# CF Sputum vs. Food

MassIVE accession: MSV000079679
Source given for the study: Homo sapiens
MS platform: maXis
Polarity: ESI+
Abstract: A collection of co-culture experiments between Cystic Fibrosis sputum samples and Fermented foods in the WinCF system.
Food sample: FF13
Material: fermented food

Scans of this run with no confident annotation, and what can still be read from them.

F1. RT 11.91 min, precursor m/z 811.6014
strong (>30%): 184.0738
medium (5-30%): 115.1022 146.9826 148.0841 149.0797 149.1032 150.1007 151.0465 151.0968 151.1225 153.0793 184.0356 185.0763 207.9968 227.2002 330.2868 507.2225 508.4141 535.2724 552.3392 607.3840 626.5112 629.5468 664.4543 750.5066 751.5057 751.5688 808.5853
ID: Low-mass fragments fit 151.1225 C9H15N2+.

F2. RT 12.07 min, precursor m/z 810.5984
strong (>30%): 184.0738
medium (5-30%): 120.0379 133.0731 145.1155 145.1194 146.9827 147.0932 150.1032 150.1368 185.0768 303.1876 401.2970 536.2750 604.5370 605.5541 625.5250 626.4163 [C34H61NO7P+] 627.5362 [C41H71O4+] 749.5114 751.5211 752.5345 808.4808 808.5803 810.5958 [precursor]
weak (<5%): 151.0809 151.0980 208.1040 535.2686
ID: Probably PC 38:4, C46H84NO8P, as [M+H]+. Confidence 0.84.

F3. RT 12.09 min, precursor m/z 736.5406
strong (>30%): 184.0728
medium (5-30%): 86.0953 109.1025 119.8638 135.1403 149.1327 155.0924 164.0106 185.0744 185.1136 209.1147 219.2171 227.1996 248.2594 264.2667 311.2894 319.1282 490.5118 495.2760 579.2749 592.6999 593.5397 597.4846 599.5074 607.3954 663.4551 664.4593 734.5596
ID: Low-mass fragments fit 155.0924 C6H11N4O+, 149.1327 C11H17+.

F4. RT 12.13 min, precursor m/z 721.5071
strong (>30%): 184.0732 685.4352
medium (5-30%): 111.0881 117.0912 124.9972 175.1604 185.0378 185.0728 190.1645 209.0917 308.2936 373.2462 396.3194 467.3797 495.2684 [C30H40O4P+] 537.4913 551.3281 [C34H48O4P+] 577.5185 578.5255 579.5353 580.5375 605.5496 607.3925 [C38H56O4P+] 608.3944 627.5375 663.4461 664.4476 [C41H63NO4P+ loss of C3H7N] 719.5303
ID: Best ion formula, uncertain: C44H70N2O4P+. Another ion of the same compound would help confirm this. Confidence 0.69.

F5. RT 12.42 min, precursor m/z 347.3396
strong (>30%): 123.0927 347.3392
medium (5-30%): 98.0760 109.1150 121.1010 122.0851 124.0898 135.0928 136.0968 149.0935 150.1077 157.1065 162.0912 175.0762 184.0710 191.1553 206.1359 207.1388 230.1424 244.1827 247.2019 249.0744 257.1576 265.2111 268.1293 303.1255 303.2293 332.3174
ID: Low-mass fragments fit 136.0968 C5H14NO3+, 123.0927 C7H11N2+, 121.1010 C9H13+.

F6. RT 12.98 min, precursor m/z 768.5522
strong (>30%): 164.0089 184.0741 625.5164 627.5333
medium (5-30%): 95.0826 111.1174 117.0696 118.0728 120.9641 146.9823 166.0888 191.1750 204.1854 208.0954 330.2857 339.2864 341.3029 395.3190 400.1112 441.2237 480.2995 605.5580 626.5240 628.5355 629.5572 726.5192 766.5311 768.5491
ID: Ion formula C43H79NO8P+; adduct and structure open.

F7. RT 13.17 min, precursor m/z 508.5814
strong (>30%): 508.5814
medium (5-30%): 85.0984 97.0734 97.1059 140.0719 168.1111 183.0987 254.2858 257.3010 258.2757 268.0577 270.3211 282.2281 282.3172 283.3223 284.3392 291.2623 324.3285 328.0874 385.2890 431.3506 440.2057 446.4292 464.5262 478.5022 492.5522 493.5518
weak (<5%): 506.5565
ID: Best ion formula, uncertain: C35H74N+.
